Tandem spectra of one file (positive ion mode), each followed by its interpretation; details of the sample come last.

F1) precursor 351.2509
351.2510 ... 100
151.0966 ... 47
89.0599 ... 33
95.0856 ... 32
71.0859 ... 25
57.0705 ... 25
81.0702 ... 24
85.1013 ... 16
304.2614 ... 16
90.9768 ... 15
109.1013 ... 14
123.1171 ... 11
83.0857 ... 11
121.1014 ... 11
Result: Ion formula probably C19H36NaO4+. A better scan would help confirm this. tR 353 s.
Peak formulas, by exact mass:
- m/z 351.2510 C19H36NaO4+ precursor
- m/z 151.0966 C6H15O4+
- m/z 123.1171 C9H15+
- m/z 109.1013 C8H13+
- m/z 95.0856 C7H11+
- m/z 85.1013 C6H13+
- m/z 83.0857 C6H11+
- m/z 81.0702 C6H9+
- m/z 71.0859 C5H11+
- m/z 57.0705 C4H9+

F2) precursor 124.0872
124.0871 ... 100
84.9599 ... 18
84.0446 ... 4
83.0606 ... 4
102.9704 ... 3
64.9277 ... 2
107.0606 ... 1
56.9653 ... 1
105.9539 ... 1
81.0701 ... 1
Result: Ion formula probably C6H10N3+. The call may need more than this one scan. tR 353 s.

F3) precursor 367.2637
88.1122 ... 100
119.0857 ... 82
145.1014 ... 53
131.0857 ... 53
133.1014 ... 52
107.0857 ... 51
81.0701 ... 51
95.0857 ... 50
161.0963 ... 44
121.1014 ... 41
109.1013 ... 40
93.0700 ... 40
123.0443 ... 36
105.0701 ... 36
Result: Composition C25H35O2+; not identified further. tR 353 s.
Chance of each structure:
- CC(C=O)=CC=CC=C(C)C=CC=C(C)C=CC1C(C)=CC(O)CC1(C)C as [M+H]+ (19%)
- CC(C=O)=CC=CC=C(C)C=CC=C(C)C=CC1(O)C(C)(C)CCCC1(C)O as [M+H-H2O]+ (8%)
- none of these (73%)
Peak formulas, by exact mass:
- m/z 161.0963 C11H13O+
- m/z 145.1014 C11H13+
- m/z 133.1014 C10H13+
- m/z 131.0857 C10H11+
- m/z 123.0443 C7H7O2+
- m/z 119.0857 C9H11+
- m/z 109.1013 C8H13+
- m/z 107.0857 C8H11+
- m/z 105.0701 C8H9+
- m/z 95.0857 C7H11+
- m/z 93.0700 C7H9+
- m/z 81.0701 C6H9+

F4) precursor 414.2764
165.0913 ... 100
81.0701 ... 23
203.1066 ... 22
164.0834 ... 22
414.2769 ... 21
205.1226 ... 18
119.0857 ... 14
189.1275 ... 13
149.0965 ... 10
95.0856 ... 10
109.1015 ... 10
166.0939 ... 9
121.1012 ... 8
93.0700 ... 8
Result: Low-mass fragments fit 165.0913 C10H13O2+, 149.0965 C10H13O+, 119.0857 C9H11+, 109.1015 C8H13+, 95.0856 C7H11+, 93.0700 C7H9+, 81.0701 C6H9+. Candidate ion formulas, none certain: C24H36N3O3+ (96% of fragment height); C22H41NO4P+ (96% of fragment height). tR 354 s.

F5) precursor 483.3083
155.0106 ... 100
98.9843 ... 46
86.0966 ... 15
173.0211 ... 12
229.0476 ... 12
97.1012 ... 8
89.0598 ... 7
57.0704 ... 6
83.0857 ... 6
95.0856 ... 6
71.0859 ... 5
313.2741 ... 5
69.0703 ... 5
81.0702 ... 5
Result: Low-mass fragments fit 97.1012 C7H13+, 95.0856 C7H11+, 89.0598 C4H9O2+, 86.0966 C5H12N+, 83.0857 C6H11+, 71.0859 C5H11+, 57.0704 C4H9+. Possible markers: 86.0966 (leucine or isoleucine immonium). tR 354 s.

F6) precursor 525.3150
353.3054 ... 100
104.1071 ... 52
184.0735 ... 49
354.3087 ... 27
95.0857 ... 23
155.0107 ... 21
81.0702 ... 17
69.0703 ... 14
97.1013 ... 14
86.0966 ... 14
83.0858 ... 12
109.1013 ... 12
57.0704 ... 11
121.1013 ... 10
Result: Low-mass fragments fit 109.1013 C8H13+, 104.1071 C5H14NO+, 97.1013 C7H13+, 95.0857 C7H11+, 86.0966 C5H12N+, 83.0858 C6H11+, 81.0702 C6H9+, 69.0703 C5H9+, 57.0704 C4H9+. Possible markers: 104.1071 (choline). tR 354 s.

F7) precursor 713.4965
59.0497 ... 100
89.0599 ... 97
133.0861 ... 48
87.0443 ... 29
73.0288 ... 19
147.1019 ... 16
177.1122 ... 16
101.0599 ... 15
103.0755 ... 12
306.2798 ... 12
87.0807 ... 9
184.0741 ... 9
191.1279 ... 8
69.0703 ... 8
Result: Low-mass fragments fit 147.1019 C7H15O3+, 133.0861 C6H13O3+, 103.0755 C5H11O2+, 101.0599 C5H9O2+, 89.0599 C4H9O2+, 87.0807 C5H11O+, 87.0443 C4H7O2+, 73.0288 C3H5O2+, 69.0703 C5H9+, 59.0497 C3H7O+. Possible markers: 133.0861 (polyethylene glycol unit), 89.0599 (polyethylene glycol unit). Candidate ion formulas, none certain: C38H69N2O10+ (87% of fragment height). tR 355 s.

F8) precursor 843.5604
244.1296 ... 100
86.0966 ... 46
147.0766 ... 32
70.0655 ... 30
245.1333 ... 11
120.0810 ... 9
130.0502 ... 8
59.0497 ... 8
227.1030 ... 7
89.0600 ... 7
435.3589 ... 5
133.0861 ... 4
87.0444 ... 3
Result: Ion formula probably C45H75N6O9+. tR 356 s.
Peak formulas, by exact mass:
- m/z 435.3589 C26H47N2O3+
- m/z 244.1296 C10H18N3O4+
- m/z 227.1030 C10H15N2O4+
- m/z 147.0766 C5H11N2O3+
- m/z 130.0502 C5H8NO3+
- m/z 120.0810 C8H10N+
- m/z 86.0966 C5H12N+
- m/z 70.0655 C4H8N+
- m/z 59.0497 C3H7O+

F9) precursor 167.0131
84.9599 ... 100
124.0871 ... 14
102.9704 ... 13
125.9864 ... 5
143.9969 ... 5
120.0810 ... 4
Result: Reads as calcium adduct ion (CaC5H7N2O2+). tR 356 s.

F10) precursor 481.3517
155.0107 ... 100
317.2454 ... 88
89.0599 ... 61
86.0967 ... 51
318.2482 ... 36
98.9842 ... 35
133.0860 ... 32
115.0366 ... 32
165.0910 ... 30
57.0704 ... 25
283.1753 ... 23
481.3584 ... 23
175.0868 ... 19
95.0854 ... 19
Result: Low-mass fragments fit 133.0860 C6H13O3+, 95.0854 C7H11+, 89.0599 C4H9O2+, 86.0967 C5H12N+, 57.0704 C4H9+. Possible markers: 133.0860 (polyethylene glycol unit), 89.0599 (polyethylene glycol unit), 86.0967 (leucine or isoleucine immonium). tR 356 s.

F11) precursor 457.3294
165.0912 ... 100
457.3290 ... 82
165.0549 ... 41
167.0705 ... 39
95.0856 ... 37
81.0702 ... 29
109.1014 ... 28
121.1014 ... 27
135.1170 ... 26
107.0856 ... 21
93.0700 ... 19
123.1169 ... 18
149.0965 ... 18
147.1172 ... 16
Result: Low-mass fragments fit 149.0965 C10H13O+, 147.1172 C11H15+, 135.1170 C10H15+, 123.1169 C9H15+, 109.1014 C8H13+, 107.0856 C8H11+, 95.0856 C7H11+, 93.0700 C7H9+, 81.0702 C6H9+. Candidate ion formulas, none certain: C27H46NaO4+ (100% of fragment height). tR 356 s.

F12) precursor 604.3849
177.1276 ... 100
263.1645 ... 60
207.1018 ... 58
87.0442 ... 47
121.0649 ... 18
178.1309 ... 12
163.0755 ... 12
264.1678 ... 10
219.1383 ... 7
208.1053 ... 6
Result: Likely Cc1cc(CCC(=O)OCCOCCOCCOC(=O)CCc2cc(C)c(O)c(C(C)(C)C)c2)cc(C(C)(C)C)c1O (C34H50O8, [M+NH4]+). Likely class: Benzene and substituted derivatives. tR 357 s.
Chance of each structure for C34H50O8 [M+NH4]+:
- Cc1cc(CCC(=O)OCCOCCOCCOC(=O)CCc2cc(C)c(O)c(C(C)(C)C)c2)cc(C(C)(C)C)c1O (85%)
- none of these (15%)
Peak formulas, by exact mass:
- m/z 263.1645 C16H23O3+ from *CCOC(=O)CCc1cc(C)c(O)c(C(C)(C)C)c1
- m/z 219.1383 C14H19O2+ from *C(=O)CCc1cc(C)c(O)c(C(C)(C)C)c1
- m/z 207.1018 C12H15O3+
- m/z 177.1276 C12H17O+ from *Cc1cc(C)c(O)c(C(C)(C)C)c1
- m/z 163.0755 C10H11O2+
- m/z 121.0649 C8H9O+
- m/z 87.0442 C4H7O2+

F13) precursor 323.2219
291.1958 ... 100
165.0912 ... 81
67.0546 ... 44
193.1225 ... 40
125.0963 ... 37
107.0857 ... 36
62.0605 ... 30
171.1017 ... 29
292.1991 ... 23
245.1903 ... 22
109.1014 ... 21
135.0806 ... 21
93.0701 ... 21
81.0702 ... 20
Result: Tentatively the lipid FA 18:4;O2 methyl ester (C19H30O4, [M+H]+). tR 358 s.
Peak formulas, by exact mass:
- m/z 291.1958 C18H27O3+ loss of CH4O
- m/z 245.1903 C17H25O+ loss of C2H6O3
- m/z 193.1225 C12H17O2+ loss of C7H14O2
- m/z 171.1017 C9H15O3+ loss of C10H16O
- m/z 165.0912 C10H13O2+ loss of C9H18O2
- m/z 135.0806 C9H11O+ loss of C10H20O3
- m/z 125.0963 C8H13O+ loss of C11H18O3
- m/z 109.1014 C8H13+
- m/z 107.0857 C8H11+
- m/z 93.0701 C7H9+
- m/z 81.0702 C6H9+
- m/z 67.0546 C5H7+

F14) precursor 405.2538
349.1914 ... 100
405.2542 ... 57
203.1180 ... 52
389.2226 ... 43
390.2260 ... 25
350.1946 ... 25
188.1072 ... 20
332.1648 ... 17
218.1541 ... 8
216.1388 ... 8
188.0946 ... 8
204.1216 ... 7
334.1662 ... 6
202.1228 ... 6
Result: Ion formula probably C26H33N2O2+. tR 358 s.
Chance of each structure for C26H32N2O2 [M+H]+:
- CCOc1ccc2c(c1)C(C)=CC(C)(C)N2c1cc(O)cc2c1NC(C)(C)C=C2C (17%)
- none of these (83%)
Peak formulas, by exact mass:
- m/z 405.2542 C26H33N2O2+ precursor
- m/z 389.2226 C25H29N2O2+ loss of CH4
- m/z 349.1914 C22H25N2O2+ loss of C4H8
- m/z 332.1648 C22H22NO2+ loss of C4H11N
- m/z 218.1541 C14H20NO+ loss of C12H13NO
- m/z 216.1388 C14H18NO+ loss of C12H15NO
- m/z 203.1180 C12H15N2O+
- m/z 202.1228 C13H16NO+
- m/z 188.1072 C12H14NO+

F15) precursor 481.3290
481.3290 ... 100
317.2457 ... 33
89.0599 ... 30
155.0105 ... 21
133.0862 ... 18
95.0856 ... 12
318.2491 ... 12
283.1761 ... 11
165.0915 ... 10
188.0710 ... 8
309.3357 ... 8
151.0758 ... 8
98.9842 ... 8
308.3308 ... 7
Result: Low-mass fragments fit 165.0915 C10H13O2+, 151.0758 C9H11O2+, 133.0862 C6H13O3+, 95.0856 C7H11+, 89.0599 C4H9O2+. Possible markers: 133.0862 (polyethylene glycol unit), 89.0599 (polyethylene glycol unit). tR 359 s.

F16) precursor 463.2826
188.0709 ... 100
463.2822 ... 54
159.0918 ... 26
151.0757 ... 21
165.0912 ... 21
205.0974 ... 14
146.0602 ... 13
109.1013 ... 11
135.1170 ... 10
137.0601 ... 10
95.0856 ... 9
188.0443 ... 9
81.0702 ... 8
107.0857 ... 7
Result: Composition C28H40NaO4+; not identified further. Another ion of the same compound would help confirm this. Much of the strong signal is not assigned to this ion. tR 360 s.

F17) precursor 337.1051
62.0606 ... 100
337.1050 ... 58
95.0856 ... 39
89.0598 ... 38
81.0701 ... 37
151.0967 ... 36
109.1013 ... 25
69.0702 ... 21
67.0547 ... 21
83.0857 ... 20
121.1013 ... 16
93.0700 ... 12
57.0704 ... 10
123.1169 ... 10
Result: Ion formula probably C18H18NaO5+. tR 361 s.
Peak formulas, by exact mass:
- m/z 337.1050 C18H18NaO5+ precursor
- m/z 109.1013 C8H13+
- m/z 95.0856 C7H11+
- m/z 93.0700 C7H9+
- m/z 83.0857 C6H11+
- m/z 81.0701 C6H9+
- m/z 69.0702 C5H9+
- m/z 67.0547 C5H7+
- m/z 57.0704 C4H9+

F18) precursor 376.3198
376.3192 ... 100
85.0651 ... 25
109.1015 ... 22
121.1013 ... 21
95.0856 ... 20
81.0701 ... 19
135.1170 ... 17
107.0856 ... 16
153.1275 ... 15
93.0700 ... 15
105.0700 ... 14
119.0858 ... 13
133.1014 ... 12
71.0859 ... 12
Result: Low-mass fragments fit 153.1275 C10H17O+, 135.1170 C10H15+, 133.1014 C10H13+, 119.0858 C9H11+, 109.1015 C8H13+, 107.0856 C8H11+, 105.0700 C8H9+, 95.0856 C7H11+, 93.0700 C7H9+, 85.0651 C5H9O+, 81.0701 C6H9+, 71.0859 C5H11+. tR 362 s.

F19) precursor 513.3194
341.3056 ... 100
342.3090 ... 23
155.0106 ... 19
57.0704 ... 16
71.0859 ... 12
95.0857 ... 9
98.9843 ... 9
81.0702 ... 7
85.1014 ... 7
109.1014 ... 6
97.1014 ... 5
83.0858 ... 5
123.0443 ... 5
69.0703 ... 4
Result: Probably LPG 18:0, C24H49O9P, as [M+H]+. tR 362 s.
Peak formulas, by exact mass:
- m/z 341.3056 C21H41O3+ loss of C3H9O6P
- m/z 155.0106 C3H8O5P+
- m/z 123.0443 C7H7O2+
- m/z 109.1014 C8H13+
- m/z 98.9843 H4O4P+
- m/z 97.1014 C7H13+
- m/z 95.0857 C7H11+
- m/z 85.1014 C6H13+
- m/z 83.0858 C6H11+
- m/z 81.0702 C6H9+
- m/z 71.0859 C5H11+
- m/z 69.0703 C5H9+
- m/z 57.0704 C4H9+

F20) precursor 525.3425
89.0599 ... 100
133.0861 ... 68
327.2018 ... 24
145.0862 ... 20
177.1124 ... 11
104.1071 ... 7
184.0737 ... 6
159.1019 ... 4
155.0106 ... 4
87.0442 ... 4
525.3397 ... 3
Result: Candidate ion formulas, none certain: C29H49O8+ (84% of fragment height). If C29H49O8+: fragments: 327.2018 C14H31O8+, 159.1019 C8H15O3+, 145.0862 C7H13O3+, 87.0442 C4H7O2+. tR 364 s.

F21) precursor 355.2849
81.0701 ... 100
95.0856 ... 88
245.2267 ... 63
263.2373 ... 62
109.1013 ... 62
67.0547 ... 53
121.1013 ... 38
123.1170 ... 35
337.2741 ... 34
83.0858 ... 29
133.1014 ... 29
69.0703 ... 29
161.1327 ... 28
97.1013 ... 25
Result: Ion C21H39O4+, likely [M+H]+ of C21H38O4; structure open. tR 364 s.
Peak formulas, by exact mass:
- m/z 337.2741 C21H37O3+ loss of H2O
- m/z 263.2373 C18H31O+ loss of C3H8O3
- m/z 245.2267 C18H29+ loss of C3H10O4
- m/z 161.1327 C12H17+ loss of C9H22O4
- m/z 133.1014 C10H13+
- m/z 123.1170 C9H15+
- m/z 109.1013 C8H13+
- m/z 97.1013 C7H13+
- m/z 95.0856 C7H11+
- m/z 83.0858 C6H11+
- m/z 81.0701 C6H9+
- m/z 69.0703 C5H9+
- m/z 67.0547 C5H7+

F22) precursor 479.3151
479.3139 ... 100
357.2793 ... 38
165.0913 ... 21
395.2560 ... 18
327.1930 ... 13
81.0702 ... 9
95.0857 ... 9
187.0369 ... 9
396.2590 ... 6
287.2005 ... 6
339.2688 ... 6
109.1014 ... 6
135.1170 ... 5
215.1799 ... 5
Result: Ion formula probably C29H44NaO4+. tR 365 s.
Peak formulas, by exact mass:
- m/z 479.3139 C29H44NaO4+ precursor
- m/z 395.2560 C24H36NaO3+ loss of C5H8O
- m/z 357.2793 C24H37O2+ loss of C5H7NaO2
- m/z 339.2688 C24H35O+ loss of C5H9NaO3
- m/z 327.1930 C19H28NaO3+ loss of C10H16O
- m/z 287.2005 C19H27O2+ loss of C10H17NaO2
- m/z 215.1799 C16H23+
- m/z 187.0369 C9H8NaO3+
- m/z 165.0913 C10H13O2+
- m/z 135.1170 C10H15+
- m/z 109.1014 C8H13+
- m/z 95.0857 C7H11+
- m/z 81.0702 C6H9+

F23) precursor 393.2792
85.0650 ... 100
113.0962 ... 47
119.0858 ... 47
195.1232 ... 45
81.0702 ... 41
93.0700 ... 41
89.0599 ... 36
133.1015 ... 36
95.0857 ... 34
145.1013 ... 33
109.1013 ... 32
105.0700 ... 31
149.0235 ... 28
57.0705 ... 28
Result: Ion formula probably C27H37O2+. A better scan would help confirm this. tR 365 s.
Chance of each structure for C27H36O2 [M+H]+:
- 3-hydroxy-10'-apo-alpha-carotenal, CC(C=CC=O)=CC=CC=C(C)C=CC=C(C)C=CC1C(C)=CC(O)CC1(C)C (30%)
- none of these (70%)
Peak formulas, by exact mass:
- m/z 145.1013 C11H13+
- m/z 133.1015 C10H13+
- m/z 119.0858 C9H11+
- m/z 113.0962 C7H13O+
- m/z 109.1013 C8H13+
- m/z 105.0700 C8H9+
- m/z 95.0857 C7H11+
- m/z 93.0700 C7H9+
- m/z 85.0650 C5H9O+
- m/z 81.0702 C6H9+
- m/z 57.0705 C4H9+

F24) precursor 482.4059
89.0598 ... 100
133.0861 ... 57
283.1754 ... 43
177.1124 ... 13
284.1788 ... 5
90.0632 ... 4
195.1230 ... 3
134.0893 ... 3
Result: Ion C25H56NO7+, likely [M+NH4]+ of C25H52O7; structure open. Likely class: Organooxygen compounds. tR 365 s.
Chance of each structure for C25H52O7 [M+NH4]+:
- CCCCCCCCCCCCCOCCOCCOCCOCCOCCOCCO (27%)
- CCCCCCCCCCCC(C)OCCOCCOCCOCCOCCOCCO (in silico) (8%)
- none of these (65%)
Peak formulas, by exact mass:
- m/z 283.1754 C12H27O7+ loss of C13H29N

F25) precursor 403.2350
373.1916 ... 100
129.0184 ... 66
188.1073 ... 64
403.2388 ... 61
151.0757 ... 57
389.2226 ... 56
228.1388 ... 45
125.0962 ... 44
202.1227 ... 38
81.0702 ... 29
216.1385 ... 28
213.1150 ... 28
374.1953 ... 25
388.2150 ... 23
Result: Low-mass fragments fit 151.0757 C9H11O2+, 129.0184 C5H5O4+, 125.0962 C8H13O+, 81.0702 C6H9+. tR 366 s.

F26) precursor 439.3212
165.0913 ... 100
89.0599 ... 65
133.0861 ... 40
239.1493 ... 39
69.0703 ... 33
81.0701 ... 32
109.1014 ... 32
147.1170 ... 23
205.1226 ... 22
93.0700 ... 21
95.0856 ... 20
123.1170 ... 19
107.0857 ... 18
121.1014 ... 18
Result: Ion formula probably C29H43O3+. tR 366 s.
Peak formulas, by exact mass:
- m/z 205.1226 C13H17O2+
- m/z 165.0913 C10H13O2+
- m/z 147.1170 C11H15+
- m/z 123.1170 C9H15+
- m/z 109.1014 C8H13+
- m/z 107.0857 C8H11+
- m/z 95.0856 C7H11+
- m/z 93.0700 C7H9+
- m/z 81.0701 C6H9+
- m/z 69.0703 C5H9+

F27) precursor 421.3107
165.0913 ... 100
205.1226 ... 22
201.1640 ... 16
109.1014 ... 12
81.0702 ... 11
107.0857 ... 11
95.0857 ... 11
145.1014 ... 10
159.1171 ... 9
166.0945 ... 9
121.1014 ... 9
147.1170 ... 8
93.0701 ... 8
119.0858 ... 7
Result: Ion formula probably C29H41O2+. tR 366 s.
Chance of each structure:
- CC(C)=CCCC(C)=CC=CC(C)=CC=CC1(C)CCc2c(C)c(O)c(C)c(C)c2O1 as [M+H]+ (19%)
- COc1cc(C)c(OC)c(CC=C(C)CC(O)C=C(C)CCC=C(C)C(O)CC=C(C)C)c1 as [M+H-2H2O]+ (in silico) (5%)
- CC(=CCCC(C)=CCCC1(C)CCc2c(C)c(O)c(C)c(C)c2O1)CCC=C(CO)CO as [M+H-2H2O]+ (3%)
- none of these (73%)
Peak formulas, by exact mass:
- m/z 205.1226 C13H17O2+
- m/z 201.1640 C15H21+
- m/z 165.0913 C10H13O2+
- m/z 159.1171 C12H15+
- m/z 147.1170 C11H15+
- m/z 145.1014 C11H13+
- m/z 119.0858 C9H11+
- m/z 109.1014 C8H13+
- m/z 107.0857 C8H11+
- m/z 95.0857 C7H11+
- m/z 93.0701 C7H9+
- m/z 81.0702 C6H9+

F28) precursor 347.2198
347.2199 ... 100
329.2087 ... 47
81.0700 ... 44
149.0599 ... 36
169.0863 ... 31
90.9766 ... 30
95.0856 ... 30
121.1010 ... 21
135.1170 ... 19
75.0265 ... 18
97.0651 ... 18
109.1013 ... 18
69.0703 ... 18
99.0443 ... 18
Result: Ion C19H32NaO4+, likely [M+Na]+ of C19H32O4; structure open. A better scan would help confirm this. tR 367 s.
Peak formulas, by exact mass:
- m/z 347.2199 C19H32NaO4+ precursor
- m/z 329.2087 C19H30NaO3+ loss of H2O
- m/z 169.0863 C9H13O3+ loss of C10H19NaO
- m/z 149.0599 C9H9O2+ loss of C10H23NaO2
- m/z 135.1170 C10H15+
- m/z 109.1013 C8H13+
- m/z 99.0443 C5H7O2+
- m/z 97.0651 C6H9O+
- m/z 95.0856 C7H11+
- m/z 81.0700 C6H9+
- m/z 69.0703 C5H9+

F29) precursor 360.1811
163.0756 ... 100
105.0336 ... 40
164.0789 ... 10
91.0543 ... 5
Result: [M+NH4]+ of C20H22O5; best candidate, uncertain: Di(propylene glycol) dibenzoate, CC(COCC(C)OC(=O)c1ccccc1)OC(=O)c1ccccc1. Likely class: Benzene and substituted derivatives. tR 367 s.
Chance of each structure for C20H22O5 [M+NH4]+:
- Di(propylene glycol) dibenzoate, CC(COCC(C)OC(=O)c1ccccc1)OC(=O)c1ccccc1 (63%)
- 2-(2-benzoyloxypropoxy)propyl benzoate, CC(COC(=O)c1ccccc1)OCC(C)OC(=O)c1ccccc1 (14%)
- 2-(1-benzoyloxypropan-2-yloxy)propyl benzoate, CC(COC(=O)c1ccccc1)OC(C)COC(=O)c1ccccc1 (6%)
- 3-(3-benzoyloxypropoxy)propyl benzoate, O=C(OCCCOCCCOC(=O)c1ccccc1)c1ccccc1 (4%)
- none of these (13%)
Peak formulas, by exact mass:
- m/z 163.0756 C10H11O2+ loss of C10H15NO3
- m/z 105.0336 C7H5O+
- m/z 91.0543 C7H7+

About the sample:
Organism or sample type: Mus musculus
MS platform: Q Exactive
Sample: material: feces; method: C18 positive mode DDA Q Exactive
Dataset: Maternal Infant Mouse Antibiotics
Tags: antibiotics, milk
